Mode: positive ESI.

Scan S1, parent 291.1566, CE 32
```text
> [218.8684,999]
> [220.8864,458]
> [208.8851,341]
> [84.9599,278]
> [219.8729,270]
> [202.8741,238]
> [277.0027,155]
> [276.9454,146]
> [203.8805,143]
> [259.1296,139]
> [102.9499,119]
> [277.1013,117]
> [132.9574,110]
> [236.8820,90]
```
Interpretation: Reads as inorganic or metal-containing ion. Confidence 0.80. The spectrum may be mixed. Retention 11.8 min.

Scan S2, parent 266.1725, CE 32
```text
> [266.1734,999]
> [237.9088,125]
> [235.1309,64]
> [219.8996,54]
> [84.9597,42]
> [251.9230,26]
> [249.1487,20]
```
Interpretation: Reads as inorganic or metal-containing ion. A better scan would help confirm this. Confidence 0.78. Retention 11.8 min.

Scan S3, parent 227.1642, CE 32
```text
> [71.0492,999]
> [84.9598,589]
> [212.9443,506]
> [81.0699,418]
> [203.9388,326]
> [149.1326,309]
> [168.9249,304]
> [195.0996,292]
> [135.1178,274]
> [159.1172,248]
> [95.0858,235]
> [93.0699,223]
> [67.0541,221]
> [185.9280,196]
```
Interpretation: Fragments with one fitting formula: 149.1326 C11H17+, 95.0858 C7H11+, 93.0699 C7H9+, 81.0699 C6H9+, 71.0492 C4H7O+, 67.0541 C5H7+. Formula: undetermined. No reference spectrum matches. The spectrum may be mixed. Retention 11.8 min.

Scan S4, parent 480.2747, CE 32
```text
> [480.2744,999] = C29H38NO5+ (precursor)
> [200.1432,242] = C14H18N+
> [246.1493,77] = C15H20NO2+
> [448.3031,74]
> [189.1506,72] = C13H19N+•
> [353.1993,55] = C22H27NO3+•
> [190.1593,35] = C13H20N+
> [132.0812,34] = C9H10N+
> [434.2660,32]
> [297.1350,30]
> [354.1943,26]
> [296.1252,23]
> [310.1521,19]
> [160.1142,18]
```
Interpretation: Ion C29H38NO5+, likely [M+H]+ of C29H37NO5; structure open. Confidence 0.73. Retention 11.8 min.

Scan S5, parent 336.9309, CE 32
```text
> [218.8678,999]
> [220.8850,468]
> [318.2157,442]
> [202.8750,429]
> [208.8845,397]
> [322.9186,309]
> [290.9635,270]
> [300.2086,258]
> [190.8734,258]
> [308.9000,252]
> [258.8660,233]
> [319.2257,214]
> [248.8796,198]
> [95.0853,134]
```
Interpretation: Reads as inorganic or metal-containing ion. Confidence 0.80. The spectrum may be mixed. Retention 11.8 min.

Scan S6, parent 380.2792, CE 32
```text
> [100.1122,999] = C6H14N+
> [380.2847,294]
> [221.1561,60]
> [52.0099,42]
> [251.9500,42]
> [54.9120,38]
```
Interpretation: Ion formula probably C22H38NO4+. Confidence 0.72. Retention 11.8 min.

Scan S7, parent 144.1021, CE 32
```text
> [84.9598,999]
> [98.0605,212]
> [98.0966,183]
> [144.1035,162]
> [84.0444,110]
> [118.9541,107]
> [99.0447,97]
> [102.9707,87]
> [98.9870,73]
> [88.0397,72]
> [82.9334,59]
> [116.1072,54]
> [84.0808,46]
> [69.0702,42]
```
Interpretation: Composition C7H14NO2+; not identified further. Much of the strong signal is not assigned to this ion. Retention 11.8 min.

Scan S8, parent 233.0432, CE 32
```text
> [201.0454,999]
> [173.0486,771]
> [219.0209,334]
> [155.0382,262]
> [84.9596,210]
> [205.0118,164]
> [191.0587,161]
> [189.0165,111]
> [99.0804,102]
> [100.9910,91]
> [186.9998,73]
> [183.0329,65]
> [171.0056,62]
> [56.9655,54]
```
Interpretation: Formula: undetermined. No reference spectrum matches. The spectrum may be mixed. Retention 11.8 min.

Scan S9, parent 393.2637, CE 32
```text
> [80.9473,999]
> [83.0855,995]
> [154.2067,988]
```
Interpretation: Composition C23H37O5+; not identified further. A better scan would help confirm this. Retention 11.8 min.

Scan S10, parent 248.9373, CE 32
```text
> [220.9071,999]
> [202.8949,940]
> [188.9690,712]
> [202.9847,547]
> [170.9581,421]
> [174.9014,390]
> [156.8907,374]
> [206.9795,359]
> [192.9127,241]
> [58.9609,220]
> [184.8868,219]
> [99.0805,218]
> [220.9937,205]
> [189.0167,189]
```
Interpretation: Reads as inorganic or metal-containing ion. Confidence 0.80. The spectrum may be mixed. Retention 11.8 min.

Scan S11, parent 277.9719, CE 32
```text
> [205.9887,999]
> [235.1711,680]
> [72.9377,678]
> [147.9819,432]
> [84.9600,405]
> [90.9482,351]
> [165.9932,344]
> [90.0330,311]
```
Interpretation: Reads as inorganic or metal-containing ion. A better scan would help confirm this. Confidence 0.78. Retention 11.8 min.

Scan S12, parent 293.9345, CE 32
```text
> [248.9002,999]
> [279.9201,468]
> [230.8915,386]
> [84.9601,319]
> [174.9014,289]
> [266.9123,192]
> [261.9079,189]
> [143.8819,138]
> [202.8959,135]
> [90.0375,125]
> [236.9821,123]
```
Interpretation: Reads as inorganic or metal-containing ion. Confidence 0.80. Retention 11.9 min.

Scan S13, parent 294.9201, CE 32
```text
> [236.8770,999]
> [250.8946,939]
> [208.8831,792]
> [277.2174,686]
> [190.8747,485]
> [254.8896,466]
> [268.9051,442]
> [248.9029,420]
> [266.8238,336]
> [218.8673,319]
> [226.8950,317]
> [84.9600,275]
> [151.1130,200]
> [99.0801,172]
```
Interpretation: Reads as inorganic or metal-containing ion. A better scan would help confirm this. Confidence 0.78. The spectrum may be mixed. Retention 11.9 min.

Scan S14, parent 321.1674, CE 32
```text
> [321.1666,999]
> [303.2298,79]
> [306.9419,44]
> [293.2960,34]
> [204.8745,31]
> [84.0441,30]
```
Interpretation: Ion formula probably C16H26NaO5+. A better scan would help confirm this. Retention 11.9 min.

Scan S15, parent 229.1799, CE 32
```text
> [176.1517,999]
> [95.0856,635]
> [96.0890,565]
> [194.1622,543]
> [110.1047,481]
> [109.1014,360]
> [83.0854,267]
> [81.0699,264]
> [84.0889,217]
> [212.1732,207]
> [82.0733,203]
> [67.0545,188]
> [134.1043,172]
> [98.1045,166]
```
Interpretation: Ion C13H25O3+, likely [M+H]+ of C13H24O3; structure open. Much of the strong signal is not assigned to this ion. The spectrum may be mixed. Retention 11.9 min.

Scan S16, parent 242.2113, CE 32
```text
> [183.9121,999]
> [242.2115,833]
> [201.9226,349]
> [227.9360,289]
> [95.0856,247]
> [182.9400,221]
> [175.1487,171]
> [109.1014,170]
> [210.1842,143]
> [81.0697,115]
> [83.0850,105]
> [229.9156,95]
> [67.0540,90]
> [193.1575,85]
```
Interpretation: Composition C14H28NO2+; not identified further. A better scan would help confirm this. Much of the strong signal is not assigned to this ion. The spectrum may be mixed. Retention 11.9 min.

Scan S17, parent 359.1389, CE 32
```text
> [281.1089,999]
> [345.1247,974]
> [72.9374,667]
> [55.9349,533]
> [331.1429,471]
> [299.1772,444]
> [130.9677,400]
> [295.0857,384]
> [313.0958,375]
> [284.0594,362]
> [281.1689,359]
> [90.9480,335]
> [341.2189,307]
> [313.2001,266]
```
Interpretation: Likely iron adduct ion: FeC16H28N2O2Na+. Confidence 0.58. Retention 11.9 min.

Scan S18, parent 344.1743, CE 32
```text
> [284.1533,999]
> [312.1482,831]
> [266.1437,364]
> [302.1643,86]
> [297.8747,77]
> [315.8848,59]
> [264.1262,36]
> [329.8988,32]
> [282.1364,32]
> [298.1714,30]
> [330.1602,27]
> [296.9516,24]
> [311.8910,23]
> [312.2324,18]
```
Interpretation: Mass differences fit CH4O to 312.1482, C2H4O2 to 284.1533. Formula: undetermined. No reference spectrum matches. Retention 11.9 min.

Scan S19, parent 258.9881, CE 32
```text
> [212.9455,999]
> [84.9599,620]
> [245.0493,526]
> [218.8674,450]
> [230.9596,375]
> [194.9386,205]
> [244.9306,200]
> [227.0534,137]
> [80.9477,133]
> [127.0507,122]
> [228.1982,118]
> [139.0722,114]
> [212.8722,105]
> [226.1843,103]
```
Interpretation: Reads as inorganic or metal-containing ion. Confidence 0.80. Retention 11.9 min.

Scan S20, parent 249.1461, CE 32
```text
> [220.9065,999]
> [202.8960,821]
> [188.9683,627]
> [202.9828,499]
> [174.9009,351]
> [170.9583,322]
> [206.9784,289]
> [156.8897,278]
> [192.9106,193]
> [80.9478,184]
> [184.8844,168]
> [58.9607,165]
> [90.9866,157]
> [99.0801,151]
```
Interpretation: Reads as inorganic or metal-containing ion. Confidence 0.80. The spectrum may be mixed. Retention 11.9 min.

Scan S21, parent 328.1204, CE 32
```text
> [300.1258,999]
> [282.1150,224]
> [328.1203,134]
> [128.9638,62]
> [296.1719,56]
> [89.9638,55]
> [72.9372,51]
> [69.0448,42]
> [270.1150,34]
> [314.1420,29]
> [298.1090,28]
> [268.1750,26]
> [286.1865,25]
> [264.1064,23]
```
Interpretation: Mass differences fit CO to 300.1258, CH2O2 to 282.1150. Formula: undetermined. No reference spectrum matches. Retention 11.9 min.

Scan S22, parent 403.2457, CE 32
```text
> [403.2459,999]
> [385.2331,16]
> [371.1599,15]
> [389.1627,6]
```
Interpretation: Ion formula probably C22H36NaO5+. A better scan would help confirm this. Retention 11.9 min.

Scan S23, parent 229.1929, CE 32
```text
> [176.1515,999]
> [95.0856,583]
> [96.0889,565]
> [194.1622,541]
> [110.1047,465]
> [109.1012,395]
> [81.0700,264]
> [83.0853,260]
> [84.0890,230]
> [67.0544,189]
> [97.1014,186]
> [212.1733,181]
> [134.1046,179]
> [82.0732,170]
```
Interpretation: Fragments with one fitting formula: 109.1012 C8H13+, 97.1014 C7H13+, 95.0856 C7H11+, 83.0853 C6H11+, 81.0700 C6H9+, 67.0544 C5H7+. Formula: undetermined. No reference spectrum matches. The spectrum may be mixed. Retention 11.9 min.

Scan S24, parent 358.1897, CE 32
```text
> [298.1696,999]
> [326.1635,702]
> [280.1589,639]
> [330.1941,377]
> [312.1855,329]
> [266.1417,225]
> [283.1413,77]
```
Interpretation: Mass differences fit CO to 330.1941, CH4O to 326.1635, CH2O2 to 312.1855, C2H4O2 to 298.1696. Formula: undetermined. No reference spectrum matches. Retention 11.9 min.

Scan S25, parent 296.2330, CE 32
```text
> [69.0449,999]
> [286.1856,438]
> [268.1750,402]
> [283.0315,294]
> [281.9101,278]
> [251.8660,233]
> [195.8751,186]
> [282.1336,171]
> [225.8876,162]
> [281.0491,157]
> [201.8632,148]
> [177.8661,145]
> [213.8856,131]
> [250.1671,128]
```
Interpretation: Fragments with one fitting formula: 69.0449 C3H5N2+. Formula: undetermined. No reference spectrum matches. The spectrum may be mixed. Retention 11.9 min.

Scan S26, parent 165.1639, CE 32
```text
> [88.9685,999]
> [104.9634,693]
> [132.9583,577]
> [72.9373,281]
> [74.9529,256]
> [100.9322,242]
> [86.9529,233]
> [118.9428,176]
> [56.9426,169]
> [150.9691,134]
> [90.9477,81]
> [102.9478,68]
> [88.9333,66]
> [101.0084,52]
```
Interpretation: Composition C12H21+; not identified further. Another ion of the same compound would help confirm this. Much of the strong signal is not assigned to this ion. The spectrum may be mixed. Retention 11.9 min.

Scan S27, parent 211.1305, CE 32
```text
> [175.1481,999]
> [95.0856,790] = C7H11+
> [109.1014,575] = C8H13+
> [193.1592,502]
> [83.0857,387] = C6H11+
> [81.0701,383] = C6H9+
> [133.1010,365] = C10H13+ (loss of H7NaO3)
> [97.1013,292] = C7H13+
> [119.0858,290] = C9H11+ (loss of CH9NaO3)
> [69.0701,285] = C5H9+
> [67.0545,240] = C5H7+
> [93.0702,217] = C7H9+
> [97.0649,205] = C6H9O+
> [55.0545,199] = C4H7+
```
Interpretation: Ion formula probably C10H20NaO3+. Confidence 0.88. The spectrum may be mixed. Retention 11.9 min.
Ranked candidates for C10H20O3 [M+Na]+: 3-Hydroxydecanoic acid, CCCCCCCC(O)CC(=O)O (0.08); 10-Hydroxydecanoic acid, O=C(O)CCCCCCCCCO (0.06); 2-hydroxydecanoic acid, CCCCCCCCC(O)C(=O)O (0.04); none of these (0.82)

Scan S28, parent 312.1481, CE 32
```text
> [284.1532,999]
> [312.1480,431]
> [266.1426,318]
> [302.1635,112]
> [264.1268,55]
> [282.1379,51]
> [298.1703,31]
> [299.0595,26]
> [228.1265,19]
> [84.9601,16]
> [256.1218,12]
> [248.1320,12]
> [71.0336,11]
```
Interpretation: Likely calcium adduct ion: CaC14H26NO4+. Confidence 0.62. Retention 11.9 min.

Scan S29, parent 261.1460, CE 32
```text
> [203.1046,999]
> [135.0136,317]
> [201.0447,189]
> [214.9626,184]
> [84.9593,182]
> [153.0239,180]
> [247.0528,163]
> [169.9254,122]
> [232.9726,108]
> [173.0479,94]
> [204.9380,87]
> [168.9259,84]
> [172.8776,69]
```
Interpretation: Ion formula probably C14H22NaO3+. Another ion of the same compound would help confirm this. The spectrum may be mixed. Retention 11.9 min.

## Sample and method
Organism or sample type: Homo sapiens
Acquired on: Thermo Q Exactive HF-X Orbitrap
This injection: birth outcome: Not-live birth; material: seminal plasma; clinical group: normal semen quality; chromatography: Reversed phase; Acquity UPLC HSS T3 C18 (100 x 2.1mm, 1.8um); seminal quality: NSQ
Data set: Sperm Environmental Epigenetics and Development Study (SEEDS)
